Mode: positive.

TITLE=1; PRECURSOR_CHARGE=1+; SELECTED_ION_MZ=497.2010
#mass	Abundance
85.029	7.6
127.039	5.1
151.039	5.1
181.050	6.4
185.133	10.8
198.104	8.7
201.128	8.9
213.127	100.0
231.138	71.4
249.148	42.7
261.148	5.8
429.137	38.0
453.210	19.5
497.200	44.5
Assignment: Likely formula C24H32O11 ([M+H]+, ion C24H33O11+). (p = 0.77). Eluted at 206 s.
Fragment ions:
  497.200 C24H33O11+ precursor
  261.148 C16H21O3+
  249.148 C15H21O3+
  231.138 C15H19O2+
  213.127 C15H17O+
  201.128 C14H17O+
  185.133 C14H17+
  181.050 C9H9O4+
  151.039 C8H7O3+
  127.039 C6H7O3+
  85.029 C4H5O2+

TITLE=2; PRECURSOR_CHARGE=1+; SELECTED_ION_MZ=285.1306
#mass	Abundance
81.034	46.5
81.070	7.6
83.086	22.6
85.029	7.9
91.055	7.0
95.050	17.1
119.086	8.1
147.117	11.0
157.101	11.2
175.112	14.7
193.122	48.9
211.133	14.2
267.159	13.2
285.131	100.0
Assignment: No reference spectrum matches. Candidate ion formulas, none certain: C12H22NaO6+ (score 0.13, explains 84%). Small ions: 147.117 C11H15+, 119.086 C9H11+, 95.050 C6H7O+, 91.055 C7H7+, 85.029 C4H5O2+, 83.086 C6H11+, 81.070 C6H9+, 81.034 C5H5O+. Eluted at 194 s.

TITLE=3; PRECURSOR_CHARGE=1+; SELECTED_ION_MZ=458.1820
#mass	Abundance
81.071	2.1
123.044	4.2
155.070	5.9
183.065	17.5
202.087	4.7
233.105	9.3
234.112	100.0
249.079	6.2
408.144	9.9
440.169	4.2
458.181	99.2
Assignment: Best ion formula, uncertain: C24H28NO8+. (p = 0.78). Eluted at 167 s.
Fragment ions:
  458.181 C24H28NO8+ precursor
  408.144 C23H22NO6+ (loss of CH6O2)
  234.112 C13H16NO3+
  202.087 C12H12NO2+
  183.065 C9H11O4+
  155.070 C8H11O3+
  123.044 C7H7O2+

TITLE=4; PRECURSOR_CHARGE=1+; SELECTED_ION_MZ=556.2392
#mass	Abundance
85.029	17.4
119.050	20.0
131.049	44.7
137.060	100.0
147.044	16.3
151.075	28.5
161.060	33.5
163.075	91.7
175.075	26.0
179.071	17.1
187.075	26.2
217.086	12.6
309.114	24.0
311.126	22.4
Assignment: [M+NH4]+ of C26H34O12; a weak lead is COc1cc(C(OC2OC(CO)C(O)C(O)C2O)C(CO)Oc2ccc(C=CCO)cc2OC)ccc1O or something close to it. (p = 0.53). Eluted at 189 s.
Fragment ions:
  217.086 C13H13O3+
  187.075 C12H11O2+
  179.071 C10H11O3+
  175.075 C11H11O2+
  163.075 C10H11O2+
  161.060 C10H9O2+
  151.075 C9H11O2+
  147.044 C9H7O2+
  137.060 C8H9O2+
  131.049 C9H7O+
  119.050 C8H7O+
  85.029 C4H5O2+
Ranked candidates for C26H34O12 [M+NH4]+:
  Citrusin A, COc1cc(C=CCO)ccc1OC(CO)C(O)c1ccc(OC2OC(CO)C(O)C(O)C2O)c(OC)c1, p=30%
  COc1ccc(C(OC2OC(CO)C(O)C(O)C2O)C(CO)Oc2ccc(C=CCO)cc2OC)cc1O, p=13%
  COc1cc(C(OC2OC(CO)C(O)C(O)C2O)C(CO)Oc2ccc(C=CCO)cc2OC)ccc1O, p=11%
  COc1cc(C(O)C(CO)Oc2ccc(C=CCOC3OC(CO)C(O)C(O)C3O)cc2OC)ccc1O, p=7%
  COc1cc(C(O)C(COC2OC(CO)C(O)C(O)C2O)Oc2ccc(C=CCO)cc2OC)ccc1O, p=7%
  other, p=32%

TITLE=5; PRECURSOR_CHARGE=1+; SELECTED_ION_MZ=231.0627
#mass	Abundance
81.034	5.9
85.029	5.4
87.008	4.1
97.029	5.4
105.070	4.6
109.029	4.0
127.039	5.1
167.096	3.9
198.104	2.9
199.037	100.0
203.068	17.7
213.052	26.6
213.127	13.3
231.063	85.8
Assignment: Likely formula C11H12O4 ([M+Na]+, ion C11H12NaO4+). A better scan would help confirm this. (p = 0.79). Eluted at 195 s.
Fragment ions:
  231.063 C11H12NaO4+ precursor
  213.052 C11H10NaO3+ (loss of H2O)
  203.068 C10H12NaO3+ (loss of CO)
  199.037 C10H8NaO3+ (loss of CH4O)
  127.039 C6H7O3+
  105.070 C8H9+
  97.029 C5H5O2+
  87.008 C3H3O3+
  85.029 C4H5O2+
  81.034 C5H5O+

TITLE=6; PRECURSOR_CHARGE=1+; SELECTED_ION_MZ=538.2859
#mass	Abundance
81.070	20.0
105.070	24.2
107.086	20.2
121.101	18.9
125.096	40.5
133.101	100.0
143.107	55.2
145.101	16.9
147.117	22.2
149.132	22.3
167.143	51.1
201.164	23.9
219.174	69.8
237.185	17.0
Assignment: Likely formula C24H40O12 ([M+NH4]+, ion C24H44NO12+). (p = 0.83). Eluted at 203 s.
Fragment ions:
  237.185 C15H25O2+
  219.174 C15H23O+
  201.164 C15H21+
  167.143 C11H19O+
  149.132 C11H17+
  147.117 C11H15+
  145.101 C11H13+
  143.107 C8H15O2+
  133.101 C10H13+
  125.096 C8H13O+
  121.101 C9H13+
  107.086 C8H11+
  105.070 C8H9+
  81.070 C6H9+

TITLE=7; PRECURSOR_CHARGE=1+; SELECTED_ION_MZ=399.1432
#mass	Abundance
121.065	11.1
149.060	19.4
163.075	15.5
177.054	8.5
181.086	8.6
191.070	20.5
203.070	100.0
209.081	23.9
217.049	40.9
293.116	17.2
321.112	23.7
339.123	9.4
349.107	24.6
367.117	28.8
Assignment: Best ion formula, uncertain: C22H23O7+. (p = 0.78). Eluted at 170 s.
Fragment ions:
  367.117 C21H19O6+ (loss of CH4O)
  349.107 C21H17O5+ (loss of CH6O2)
  339.123 C20H19O5+ (loss of C2H4O2)
  217.049 C12H9O4+
  209.081 C11H13O4+
  203.070 C12H11O3+
  191.070 C11H11O3+
  181.086 C10H13O3+
  177.054 C10H9O3+
  163.075 C10H11O2+
  149.060 C9H9O2+
  121.065 C8H9O+

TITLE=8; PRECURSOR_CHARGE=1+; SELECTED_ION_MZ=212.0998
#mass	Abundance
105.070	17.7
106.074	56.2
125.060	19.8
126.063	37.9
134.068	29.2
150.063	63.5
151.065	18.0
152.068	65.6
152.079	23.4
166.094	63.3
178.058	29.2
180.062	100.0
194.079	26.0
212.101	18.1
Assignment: Composition C11H15O4+; not identified further. The selected precursor is its M+1 isotope peak. Eluted at 197 s.

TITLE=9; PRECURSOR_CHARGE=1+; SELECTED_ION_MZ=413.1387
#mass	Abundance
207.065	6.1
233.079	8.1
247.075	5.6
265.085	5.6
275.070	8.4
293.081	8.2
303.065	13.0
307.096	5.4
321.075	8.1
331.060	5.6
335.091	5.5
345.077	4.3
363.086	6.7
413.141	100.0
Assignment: Likely metal adduct ion. (p = 0.57). Eluted at 201 s.

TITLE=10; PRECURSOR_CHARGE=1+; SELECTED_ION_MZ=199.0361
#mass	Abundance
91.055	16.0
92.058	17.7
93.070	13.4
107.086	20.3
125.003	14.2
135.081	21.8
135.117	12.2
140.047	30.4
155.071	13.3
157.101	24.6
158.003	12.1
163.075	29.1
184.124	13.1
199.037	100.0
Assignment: Composition C10H8NaO3+; not identified further. Another ion of the same compound would help confirm this. Eluted at 198 s.

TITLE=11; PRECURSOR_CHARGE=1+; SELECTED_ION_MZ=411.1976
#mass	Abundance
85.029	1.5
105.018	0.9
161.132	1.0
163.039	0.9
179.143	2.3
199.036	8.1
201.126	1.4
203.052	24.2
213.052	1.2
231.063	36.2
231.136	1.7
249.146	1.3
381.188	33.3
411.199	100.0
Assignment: Likely formula C19H32O8 ([M+Na]+, ion C19H32NaO8+). (p = 0.98). Eluted at 205 s.
Fragment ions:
  411.199 C19H32NaO8+ precursor
  381.188 C18H30NaO7+ (loss of CH2O)
  231.136 C13H20NaO2+
  203.052 C6H12NaO6+
  179.143 C12H19O+
  85.029 C4H5O2+

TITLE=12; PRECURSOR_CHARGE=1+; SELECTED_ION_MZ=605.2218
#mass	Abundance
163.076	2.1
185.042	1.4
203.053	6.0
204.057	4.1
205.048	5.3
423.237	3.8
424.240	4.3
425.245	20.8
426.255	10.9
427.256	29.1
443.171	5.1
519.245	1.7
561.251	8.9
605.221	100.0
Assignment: Best ion formula, uncertain: C28H38NaO13+. Another ion of the same compound would help confirm this. Eluted at 203 s.

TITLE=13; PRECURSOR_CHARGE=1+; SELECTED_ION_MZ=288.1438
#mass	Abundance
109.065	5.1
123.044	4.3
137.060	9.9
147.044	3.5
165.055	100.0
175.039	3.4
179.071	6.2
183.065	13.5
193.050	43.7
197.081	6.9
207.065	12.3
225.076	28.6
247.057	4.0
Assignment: Likely formula C13H18O6 ([M+NH4]+, ion C13H22NO6+). Some main peaks are unassigned, so the spectrum may be mixed. Eluted at 163 s.

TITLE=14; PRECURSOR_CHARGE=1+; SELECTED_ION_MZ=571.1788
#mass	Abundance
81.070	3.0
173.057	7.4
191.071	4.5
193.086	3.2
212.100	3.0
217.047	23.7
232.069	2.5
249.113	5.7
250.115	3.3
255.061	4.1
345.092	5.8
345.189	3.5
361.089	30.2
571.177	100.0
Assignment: Likely formula C27H32O12 ([M+Na]+, ion C27H32NaO12+). Eluted at 197 s.

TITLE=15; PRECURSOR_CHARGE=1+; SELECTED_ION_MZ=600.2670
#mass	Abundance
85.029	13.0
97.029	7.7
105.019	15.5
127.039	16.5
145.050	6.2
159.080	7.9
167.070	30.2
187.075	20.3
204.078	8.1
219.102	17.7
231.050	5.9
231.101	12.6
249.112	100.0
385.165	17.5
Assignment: Likely formula C28H38O13 ([M+NH4]+, ion C28H42NO13+). (p = 0.80). Eluted at 202 s.
Fragment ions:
  249.112 C14H17O4+
  231.101 C14H15O3+
  231.050 C9H11O7+
  219.102 C13H15O3+
  187.075 C12H11O2+
  167.070 C9H11O3+
  159.080 C11H11O+
  145.050 C6H9O4+
  127.039 C6H7O3+
  105.019 C3H5O4+
  97.029 C5H5O2+
  85.029 C4H5O2+

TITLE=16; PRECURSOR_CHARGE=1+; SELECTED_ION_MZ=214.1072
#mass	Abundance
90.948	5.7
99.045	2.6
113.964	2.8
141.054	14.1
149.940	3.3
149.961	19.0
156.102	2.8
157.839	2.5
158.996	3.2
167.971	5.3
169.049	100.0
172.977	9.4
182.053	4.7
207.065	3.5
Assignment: Best ion formula, uncertain: C10H16NO4+. (p = 0.80). Eluted at 164 s.
Fragment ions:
  169.049 C8H9O4+ (loss of C2H7N)
  141.054 C7H9O3+ (loss of C3H7NO)

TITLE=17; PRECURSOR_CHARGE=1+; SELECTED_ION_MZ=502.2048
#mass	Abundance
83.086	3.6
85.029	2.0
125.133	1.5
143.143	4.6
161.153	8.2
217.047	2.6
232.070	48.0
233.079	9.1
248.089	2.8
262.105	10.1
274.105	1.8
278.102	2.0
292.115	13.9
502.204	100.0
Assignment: Likely formula C24H33NO9 ([M+Na]+, ion C24H33NNaO9+). (p = 0.75). Eluted at 185 s.
Fragment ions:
  502.204 C24H33NNaO9+ precursor
  292.115 C13H19NNaO5+
  278.102 C14H16NO5+
  262.105 C12H17NNaO4+
  248.089 C11H15NNaO4+
  233.079 C11H14NaO4+
  232.070 C11H13NaO4+•
  217.047 C10H10NaO4+
  161.153 C9H21O2+
  143.143 C9H19O+
  85.029 C4H5O2+
  83.086 C6H11+
Ranked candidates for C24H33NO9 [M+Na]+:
  COc1cc(C(NCCO)C(CO)Oc2c(OC)cc(C=CCO)cc2OC)cc(OC)c1O (in silico), p=16%
  other, p=84%

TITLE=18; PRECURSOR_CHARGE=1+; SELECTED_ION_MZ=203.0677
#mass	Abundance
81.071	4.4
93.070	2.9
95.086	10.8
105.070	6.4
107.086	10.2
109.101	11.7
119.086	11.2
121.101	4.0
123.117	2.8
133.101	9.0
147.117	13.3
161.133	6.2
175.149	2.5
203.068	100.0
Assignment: Composition C10H12NaO3+; not identified further. Eluted at 191 s.

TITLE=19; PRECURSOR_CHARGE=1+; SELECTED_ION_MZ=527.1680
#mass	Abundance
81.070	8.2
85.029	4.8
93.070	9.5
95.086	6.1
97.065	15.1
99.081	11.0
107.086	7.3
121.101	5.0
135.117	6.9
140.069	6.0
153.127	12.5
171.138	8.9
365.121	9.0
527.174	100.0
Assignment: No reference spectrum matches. Formula: undetermined. Small ions: 153.127 C10H17O+, 135.117 C10H15+, 121.101 C9H13+, 107.086 C8H11+, 99.081 C6H11O+, 97.065 C6H9O+, 95.086 C7H11+, 93.070 C7H9+, 85.029 C4H5O2+, 81.070 C6H9+. Eluted at 179 s.

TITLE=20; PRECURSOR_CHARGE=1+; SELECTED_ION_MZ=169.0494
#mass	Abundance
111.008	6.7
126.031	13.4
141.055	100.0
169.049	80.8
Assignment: Likely formula C8H8O4 ([M+H]+, ion C8H9O4+). (p = 0.90). Eluted at 163 s.
Fragment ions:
  169.049 C8H9O4+ precursor
  141.055 C7H9O3+ (loss of CO)
  126.031 C6H6O3+•
  111.008 C5H3O3+ (loss of C3H6O)
Ranked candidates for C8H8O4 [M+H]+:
  3-methoxy-6-methylcyclohex-5-ene-1,2,4-trione, COC1C(=O)C=C(C)C(=O)C1=O, p=24%
  1-(3-acetyl-1,4-dioxin-2-yl)ethanone, CC(=O)C1=C(C(C)=O)OC=CO1, p=5%
  3-methoxy-5-methylcyclohex-5-ene-1,2,4-trione, COC1C(=O)C(=O)C=C(C)C1=O, p=4%
  (3-hydroxy-4-methoxyphenyl) formate, COc1ccc(OC=O)cc1O, p=4%
  other, p=63%

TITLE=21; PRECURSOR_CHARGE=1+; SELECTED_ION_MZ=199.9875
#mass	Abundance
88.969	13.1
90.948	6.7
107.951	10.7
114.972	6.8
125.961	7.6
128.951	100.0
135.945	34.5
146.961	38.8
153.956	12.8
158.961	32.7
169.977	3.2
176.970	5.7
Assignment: Likely inorganic or metal-containing ion. (p = 0.80). Eluted at 163 s.

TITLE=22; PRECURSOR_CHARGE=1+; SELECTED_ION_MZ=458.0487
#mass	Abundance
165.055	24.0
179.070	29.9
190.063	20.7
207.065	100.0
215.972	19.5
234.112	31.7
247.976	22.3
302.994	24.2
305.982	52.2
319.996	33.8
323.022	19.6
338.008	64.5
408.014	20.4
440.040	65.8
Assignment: Likely metal adduct ion. (p = 0.61). Eluted at 160 s.

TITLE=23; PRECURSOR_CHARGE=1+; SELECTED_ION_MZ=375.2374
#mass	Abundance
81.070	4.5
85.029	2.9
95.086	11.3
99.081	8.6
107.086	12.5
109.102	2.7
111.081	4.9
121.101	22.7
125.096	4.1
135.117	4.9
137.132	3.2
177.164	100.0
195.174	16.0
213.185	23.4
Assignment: [M+H]+ of C19H34O7; a weak lead is Tsangane L 3-glucoside, CC1=C(CCC(C)O)C(C)(C)CC(OC2OC(CO)C(O)C(O)C2O)C1 or something close to it. Class: Prenol lipids. (p = 0.65). Eluted at 204 s.
Fragment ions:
  213.185 C13H25O2+
  195.174 C13H23O+
  177.164 C13H21+
  135.117 C10H15+
  125.096 C8H13O+
  121.101 C9H13+
  111.081 C7H11O+
  107.086 C8H11+
  99.081 C6H11O+
  95.086 C7H11+
  81.070 C6H9+
Ranked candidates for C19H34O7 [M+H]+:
  Tsangane L 3-glucoside, CC1=C(CCC(C)O)C(C)(C)CC(OC2OC(CO)C(O)C(O)C2O)C1, p=34%
  CC1=C(CCC(C)OC2OC(CO)C(O)C(O)C2O)C(C)(C)CC(O)C1, p=12%
  other, p=54%

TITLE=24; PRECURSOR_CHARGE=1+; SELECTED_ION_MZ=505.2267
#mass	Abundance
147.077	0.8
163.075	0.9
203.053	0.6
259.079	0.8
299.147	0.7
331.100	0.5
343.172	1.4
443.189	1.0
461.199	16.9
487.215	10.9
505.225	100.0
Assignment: Best ion formula, uncertain: C21H38NaO12+. (p = 0.51). Eluted at 182 s.
Fragment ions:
  505.225 C21H38NaO12+ precursor
  487.215 C21H36NaO11+ (loss of H2O)
  461.199 C19H34NaO11+ (loss of C2H4O)
  443.189 C19H32NaO10+ (loss of C2H6O2)
  299.147 C13H24NaO6+
  259.079 C9H16NaO7+
  163.075 C10H11O2+

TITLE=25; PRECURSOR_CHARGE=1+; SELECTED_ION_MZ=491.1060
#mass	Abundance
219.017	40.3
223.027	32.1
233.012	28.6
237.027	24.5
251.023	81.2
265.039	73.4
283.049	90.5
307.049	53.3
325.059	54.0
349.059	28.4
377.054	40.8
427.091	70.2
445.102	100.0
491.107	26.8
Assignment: Likely metal adduct ion. (p = 0.52). Eluted at 174 s.

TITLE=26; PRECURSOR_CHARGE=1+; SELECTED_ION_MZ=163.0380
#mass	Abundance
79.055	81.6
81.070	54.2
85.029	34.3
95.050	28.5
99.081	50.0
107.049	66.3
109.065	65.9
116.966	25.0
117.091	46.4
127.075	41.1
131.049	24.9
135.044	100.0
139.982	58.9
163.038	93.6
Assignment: Composition C9H7O3+; not identified further. Eluted at 165 s.

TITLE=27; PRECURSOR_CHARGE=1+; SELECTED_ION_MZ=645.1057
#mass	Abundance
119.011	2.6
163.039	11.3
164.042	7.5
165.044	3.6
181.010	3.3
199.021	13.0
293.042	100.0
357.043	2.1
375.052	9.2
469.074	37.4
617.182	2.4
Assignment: [M+Na]+ of C27H26O17; a weak lead is O=C(O)C1OC(Oc2cc3oc(-c4ccccc4)cc(=O)c3c(O)c2OC2OC(C(=O)O)C(O)C(O)C2O)C(O)C(O)C1O or something close to it. (p = 0.50). Eluted at 200 s.
Fragment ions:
  469.074 C21H18NaO11+
  375.052 C21H11O7+
  293.042 C15H10NaO5+
  199.021 C6H8NaO6+
  163.039 C9H7O3+

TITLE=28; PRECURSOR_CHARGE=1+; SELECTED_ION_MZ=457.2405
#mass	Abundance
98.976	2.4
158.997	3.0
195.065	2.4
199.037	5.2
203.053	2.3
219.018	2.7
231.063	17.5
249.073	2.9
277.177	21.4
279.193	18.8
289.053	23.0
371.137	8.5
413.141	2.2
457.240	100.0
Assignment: Likely formula C21H38O9 ([M+Na]+, ion C21H38NaO9+). (p = 0.74). Eluted at 202 s.
Fragment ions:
  457.240 C21H38NaO9+ precursor
  289.053 C9H14NaO9+
  279.193 C15H28NaO3+
  277.177 C15H26NaO3+
  203.053 C6H12NaO6+
  195.065 C10H11O4+
Ranked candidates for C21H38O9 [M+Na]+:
  C=CC(C)(CCC=C(C)CC(O)C(O)C(C)(C)O)OC1OC(CO)C(O)C(O)C1O (in silico), p=15%
  CC(=CCOC1OC(CO)C(O)C(O)C1O)CCC=C(C)CC(O)C(O)C(C)(C)O (in silico), p=3%
  other, p=82%

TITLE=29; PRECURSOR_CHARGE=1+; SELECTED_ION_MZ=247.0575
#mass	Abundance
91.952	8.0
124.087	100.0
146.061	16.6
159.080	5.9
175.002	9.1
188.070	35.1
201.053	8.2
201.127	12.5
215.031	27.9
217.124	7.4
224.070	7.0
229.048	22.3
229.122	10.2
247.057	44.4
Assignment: Best ion formula, uncertain: C11H12NaO5+. A better scan would help confirm this. Eluted at 163 s.

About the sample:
Species: Stachytarpheta cayennensis
Instrument: Q Exactive
Run details: extract: methanol-water (4:1); method: C18 reverse phase, positive mode, Q Exactive; latitude and longitude as deposited: 21.62 N, 158.02 W; material: plant
Data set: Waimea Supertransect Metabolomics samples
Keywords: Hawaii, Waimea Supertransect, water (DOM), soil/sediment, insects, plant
